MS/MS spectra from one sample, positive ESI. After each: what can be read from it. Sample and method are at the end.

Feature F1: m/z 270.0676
strong (>30%): 178.078 179.086 [C14H11+] 181.065 [C13H9O+] 196.083 224.085
medium (5-30%): 153.067 166.075 180.091 195.081 [C14H11O+] 207.079 [C15H11O+]
Interpretation: Tentative composition C16H13ClNO+. Retention time: 3.3 min.

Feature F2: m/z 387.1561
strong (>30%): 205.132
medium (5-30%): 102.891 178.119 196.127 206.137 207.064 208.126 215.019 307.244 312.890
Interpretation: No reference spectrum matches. Tentative formulas, best first: C20H23N2O6+, score 0.10. Retention time: 3.8 min.

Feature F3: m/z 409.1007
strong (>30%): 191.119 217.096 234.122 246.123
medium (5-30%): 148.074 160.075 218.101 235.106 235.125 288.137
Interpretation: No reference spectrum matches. Tentative formulas, best first: C17H21N4O4S2+, score 0.10. Retention time: 3.9 min.

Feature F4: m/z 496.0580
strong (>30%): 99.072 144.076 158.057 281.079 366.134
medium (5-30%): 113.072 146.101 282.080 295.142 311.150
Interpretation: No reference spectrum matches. No confident formula. Small ions: 144.076 C5H10N3O2+, 113.072 C5H9N2O+. Retention time: 4.2 min.

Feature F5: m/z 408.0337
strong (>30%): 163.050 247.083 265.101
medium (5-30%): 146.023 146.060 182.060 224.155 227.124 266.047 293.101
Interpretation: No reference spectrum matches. No confident formula. Retention time: 4.3 min.

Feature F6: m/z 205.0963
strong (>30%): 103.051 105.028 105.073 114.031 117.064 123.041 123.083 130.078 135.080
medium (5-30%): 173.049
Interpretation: Tentative composition C11H13N2O2+. Some main peaks are unassigned, so the spectrum may be mixed. Retention time: 4.6 min.

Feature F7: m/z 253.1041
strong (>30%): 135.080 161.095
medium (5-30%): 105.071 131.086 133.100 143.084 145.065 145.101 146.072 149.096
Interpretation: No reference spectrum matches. Tentative formulas, best first: C13H17O5+, score 0.18. Retention time: 4.6 min.

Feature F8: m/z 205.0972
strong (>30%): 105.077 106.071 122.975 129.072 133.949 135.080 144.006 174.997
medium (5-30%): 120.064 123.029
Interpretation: Tentative composition C11H13N2O2+. Some main peaks are unassigned, so the spectrum may be mixed. Retention time: 4.7 min.

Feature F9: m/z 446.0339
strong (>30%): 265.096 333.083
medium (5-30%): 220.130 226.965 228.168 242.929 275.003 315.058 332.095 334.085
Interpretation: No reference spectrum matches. Tentative formulas, best first: C11H18N3O12P2+, score 0.12. Retention time: 4.7 min.

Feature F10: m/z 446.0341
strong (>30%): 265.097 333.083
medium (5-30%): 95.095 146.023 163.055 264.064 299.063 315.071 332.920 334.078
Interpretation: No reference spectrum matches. Tentative formulas, best first: C11H18N3O12P2+, score 0.11. Retention time: 4.8 min.

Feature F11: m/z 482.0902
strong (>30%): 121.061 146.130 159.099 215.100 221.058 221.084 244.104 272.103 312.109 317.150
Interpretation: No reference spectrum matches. No confident formula. Small ions: 146.130 C6H16N3O+. Retention time: 4.9 min.

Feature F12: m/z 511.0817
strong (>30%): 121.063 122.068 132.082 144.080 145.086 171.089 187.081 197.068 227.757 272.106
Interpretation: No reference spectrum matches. Tentative formulas, best first: C21H23N2O9S2+, score 0.09. Retention time: 5.1 min.

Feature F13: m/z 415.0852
strong (>30%): 119.085 [C9H11+]
medium (5-30%): 107.083 117.067 129.056 [C4H6FN4+] 135.083 230.931 289.049 310.999 330.212 342.955
Interpretation: [M+H]+ of C14H13ClF6N6; best candidate, uncertain: Vorasidenib, CC(Nc1nc(NC(C)C(F)(F)F)nc(-c2cccc(Cl)n2)n1)C(F)(F)F. This scan alone may not settle the call. Retention time: 5.3 min.
Chance of each structure for C14H13ClF6N6 [M+H]+: 0.54 Vorasidenib, CC(Nc1nc(NC(C)C(F)(F)F)nc(-c2cccc(Cl)n2)n1)C(F)(F)F; 0.46 something else

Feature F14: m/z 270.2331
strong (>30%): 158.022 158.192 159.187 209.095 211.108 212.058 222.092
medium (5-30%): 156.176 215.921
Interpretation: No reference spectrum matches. No confident formula. Small ions: 159.187 C9H23N2+. Retention time: 5.4 min.

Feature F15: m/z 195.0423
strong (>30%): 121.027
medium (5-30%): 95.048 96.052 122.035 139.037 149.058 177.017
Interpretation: Tentative composition C11H8NaO2+. Retention time: 5.5 min.

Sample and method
Acquired on: maXis
Study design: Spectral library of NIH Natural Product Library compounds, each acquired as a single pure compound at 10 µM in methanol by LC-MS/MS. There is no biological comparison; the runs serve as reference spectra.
Preparation in this study: Compounds diluted from 10 mM DMSO stock to 10 µM in methanol; Kinetex C18 column, 7 min water-acetonitrile gradient with 0.1% formic acid; maXis qTOF, positive ESI, data-dependent MS/MS.
Material: natural product library compound MLS001158986
Run type: standard
Method: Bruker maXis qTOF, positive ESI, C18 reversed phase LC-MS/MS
Project: NIH Natural Products Library
MassIVE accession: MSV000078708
